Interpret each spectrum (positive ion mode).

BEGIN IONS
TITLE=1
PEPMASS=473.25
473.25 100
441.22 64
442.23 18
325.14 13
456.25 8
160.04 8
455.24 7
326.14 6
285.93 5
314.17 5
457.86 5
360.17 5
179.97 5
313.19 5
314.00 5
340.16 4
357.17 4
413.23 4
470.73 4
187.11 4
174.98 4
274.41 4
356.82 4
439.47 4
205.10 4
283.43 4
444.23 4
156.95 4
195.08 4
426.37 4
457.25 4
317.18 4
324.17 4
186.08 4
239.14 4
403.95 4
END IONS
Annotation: Ion formula probably C25H38NaO7+. The call may need more than this one scan. (p = 0.58). tR 4.1 min.

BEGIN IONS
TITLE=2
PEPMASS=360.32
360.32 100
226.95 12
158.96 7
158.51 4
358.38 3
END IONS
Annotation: Ion formula C22H43NNaO+; adduct and structure open. Another ion of the same compound would help confirm this. tR 10.5 min.

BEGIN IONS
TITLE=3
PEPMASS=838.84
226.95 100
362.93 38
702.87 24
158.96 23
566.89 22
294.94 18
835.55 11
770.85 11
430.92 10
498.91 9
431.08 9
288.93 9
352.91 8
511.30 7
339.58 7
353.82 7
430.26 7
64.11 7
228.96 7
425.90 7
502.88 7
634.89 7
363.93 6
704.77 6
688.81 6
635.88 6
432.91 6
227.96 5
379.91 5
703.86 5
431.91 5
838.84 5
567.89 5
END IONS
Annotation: Likely salt cluster ion: C12H8O20F6Na11+. A better scan would help confirm this. (p = 0.70). tR 10.7 min.

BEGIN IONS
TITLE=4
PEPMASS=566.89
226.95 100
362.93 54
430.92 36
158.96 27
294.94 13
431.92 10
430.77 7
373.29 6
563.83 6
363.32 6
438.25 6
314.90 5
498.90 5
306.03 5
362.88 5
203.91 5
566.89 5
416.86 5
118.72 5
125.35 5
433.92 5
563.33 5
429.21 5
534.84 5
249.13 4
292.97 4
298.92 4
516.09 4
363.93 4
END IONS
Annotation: Likely inorganic or metal-containing ion. A better scan would help confirm this. (p = 0.68). tR 10.8 min.

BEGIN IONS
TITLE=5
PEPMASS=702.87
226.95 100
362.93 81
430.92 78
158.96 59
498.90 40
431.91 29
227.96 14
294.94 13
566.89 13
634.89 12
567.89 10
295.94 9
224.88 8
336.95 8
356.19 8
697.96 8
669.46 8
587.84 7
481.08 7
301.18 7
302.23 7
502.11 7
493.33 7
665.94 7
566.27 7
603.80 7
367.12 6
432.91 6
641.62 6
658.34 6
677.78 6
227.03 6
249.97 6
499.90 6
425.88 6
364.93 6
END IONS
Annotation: Likely salt cluster ion: C10H6O16F6Na9+. A better scan would help confirm this. (p = 0.89). tR 10.9 min.

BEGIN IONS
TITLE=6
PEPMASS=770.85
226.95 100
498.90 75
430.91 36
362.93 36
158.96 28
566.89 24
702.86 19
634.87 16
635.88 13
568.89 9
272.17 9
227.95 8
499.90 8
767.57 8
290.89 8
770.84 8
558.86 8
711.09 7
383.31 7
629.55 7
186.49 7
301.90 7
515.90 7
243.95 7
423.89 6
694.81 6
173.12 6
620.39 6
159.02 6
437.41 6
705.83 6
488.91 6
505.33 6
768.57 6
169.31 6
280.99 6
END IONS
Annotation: Likely salt cluster ion: C11H7O18F6Na10+. A better scan would help confirm this. (p = 0.88). tR 11.2 min.

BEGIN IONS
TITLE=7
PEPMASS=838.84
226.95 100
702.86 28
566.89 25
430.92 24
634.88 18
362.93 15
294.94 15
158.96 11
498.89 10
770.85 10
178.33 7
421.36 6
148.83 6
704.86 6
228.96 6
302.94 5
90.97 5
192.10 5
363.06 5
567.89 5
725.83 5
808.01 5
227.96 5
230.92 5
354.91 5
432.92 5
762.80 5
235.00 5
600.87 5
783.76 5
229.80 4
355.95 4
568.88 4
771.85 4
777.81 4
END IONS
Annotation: Likely salt cluster ion: C12H8O20F6Na11+. A better scan would help confirm this. (p = 0.54). tR 11.2 min.

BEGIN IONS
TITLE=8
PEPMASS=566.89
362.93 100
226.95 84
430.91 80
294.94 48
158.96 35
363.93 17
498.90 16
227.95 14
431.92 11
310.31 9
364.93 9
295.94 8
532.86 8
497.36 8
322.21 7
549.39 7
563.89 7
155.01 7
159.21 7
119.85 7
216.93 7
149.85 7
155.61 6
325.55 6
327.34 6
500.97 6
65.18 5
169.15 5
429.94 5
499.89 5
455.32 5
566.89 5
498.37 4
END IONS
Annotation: Likely inorganic or metal-containing ion. A better scan would help confirm this. (p = 0.71). tR 11.4 min.

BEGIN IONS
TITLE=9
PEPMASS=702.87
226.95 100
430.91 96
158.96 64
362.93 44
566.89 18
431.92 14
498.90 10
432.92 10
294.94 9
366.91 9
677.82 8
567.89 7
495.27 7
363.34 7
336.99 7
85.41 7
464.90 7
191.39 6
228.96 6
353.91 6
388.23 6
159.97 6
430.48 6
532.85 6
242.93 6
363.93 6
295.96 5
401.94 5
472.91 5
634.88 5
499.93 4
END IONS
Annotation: Likely salt cluster ion: C10H6O16F6Na9+. A better scan would help confirm this. (p = 0.89). tR 11.4 min.

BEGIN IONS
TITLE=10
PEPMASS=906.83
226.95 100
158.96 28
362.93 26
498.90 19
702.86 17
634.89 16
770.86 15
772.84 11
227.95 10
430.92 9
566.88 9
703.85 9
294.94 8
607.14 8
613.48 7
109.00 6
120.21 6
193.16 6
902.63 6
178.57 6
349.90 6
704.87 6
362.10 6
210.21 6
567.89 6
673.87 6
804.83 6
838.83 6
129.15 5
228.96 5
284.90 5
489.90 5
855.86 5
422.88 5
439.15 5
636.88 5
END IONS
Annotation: Likely salt cluster ion: C13H13O26Na14+. A better scan would help confirm this. (p = 0.88). tR 11.4 min.

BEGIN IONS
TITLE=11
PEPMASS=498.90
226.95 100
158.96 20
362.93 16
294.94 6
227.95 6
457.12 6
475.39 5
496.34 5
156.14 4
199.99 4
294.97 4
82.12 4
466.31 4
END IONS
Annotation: Likely inorganic or metal-containing ion. A better scan would help confirm this. (p = 0.68). tR 11.7 min.

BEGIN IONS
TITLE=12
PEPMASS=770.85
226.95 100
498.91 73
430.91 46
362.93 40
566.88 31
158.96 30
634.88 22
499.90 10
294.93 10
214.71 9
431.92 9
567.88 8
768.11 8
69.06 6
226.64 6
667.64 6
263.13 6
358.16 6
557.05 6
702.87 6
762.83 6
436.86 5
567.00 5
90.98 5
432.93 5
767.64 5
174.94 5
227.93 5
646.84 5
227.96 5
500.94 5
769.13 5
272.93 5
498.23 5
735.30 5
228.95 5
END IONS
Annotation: Likely salt cluster ion: C11H7O18F6Na10+. A better scan would help confirm this. (p = 0.88). tR 11.7 min.

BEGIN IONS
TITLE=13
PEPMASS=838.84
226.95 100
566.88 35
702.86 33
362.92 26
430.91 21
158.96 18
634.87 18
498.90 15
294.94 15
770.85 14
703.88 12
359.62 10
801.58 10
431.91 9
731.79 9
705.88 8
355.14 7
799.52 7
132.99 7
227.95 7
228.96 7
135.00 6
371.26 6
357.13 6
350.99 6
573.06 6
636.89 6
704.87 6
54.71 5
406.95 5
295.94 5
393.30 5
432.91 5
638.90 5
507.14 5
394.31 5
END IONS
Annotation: Likely salt cluster ion: C12H8O20F6Na11+. A better scan would help confirm this. (p = 0.58). tR 11.8 min.

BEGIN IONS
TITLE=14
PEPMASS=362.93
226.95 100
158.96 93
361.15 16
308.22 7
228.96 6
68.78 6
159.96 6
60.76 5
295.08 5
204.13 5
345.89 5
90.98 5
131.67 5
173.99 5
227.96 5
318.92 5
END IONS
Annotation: Likely inorganic or metal-containing ion. A better scan would help confirm this. (p = 0.55). tR 11.8 min.

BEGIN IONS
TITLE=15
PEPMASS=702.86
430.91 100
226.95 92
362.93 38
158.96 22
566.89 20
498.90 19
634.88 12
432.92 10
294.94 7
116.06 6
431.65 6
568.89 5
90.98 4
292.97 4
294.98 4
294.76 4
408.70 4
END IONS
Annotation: Likely salt cluster ion: C10H6O16F6Na9+. A better scan would help confirm this. (p = 0.89). tR 11.9 min.

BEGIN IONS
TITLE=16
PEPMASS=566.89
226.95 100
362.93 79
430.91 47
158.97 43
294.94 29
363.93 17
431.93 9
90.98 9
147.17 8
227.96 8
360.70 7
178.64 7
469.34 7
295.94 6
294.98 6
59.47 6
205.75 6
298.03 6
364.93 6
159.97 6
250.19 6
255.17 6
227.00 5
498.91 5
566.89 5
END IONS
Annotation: Likely inorganic or metal-containing ion. A better scan would help confirm this. (p = 0.68). tR 11.9 min.

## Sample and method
Acquired on: maXis
Study design: A reference library of FDA-approved and NIH clinical collection drugs dissolved in DMSO was analysed by LC-MS/MS to build spectral library entries. Each run holds pooled compounds from plate wells, so there is no biological comparison.
Preparation in this study: Compounds in DMSO at 10 mM, pooled from plate wells, analysed by LC-MS/MS on a maXis qTOF.
Sample: source collection: NIH clinical collection plate; run type: standard; extract: DMSO; material: pooled drug library compounds in DMSO
Project: FDA(Selleckchemicals) NIHcollectionIandII
Repository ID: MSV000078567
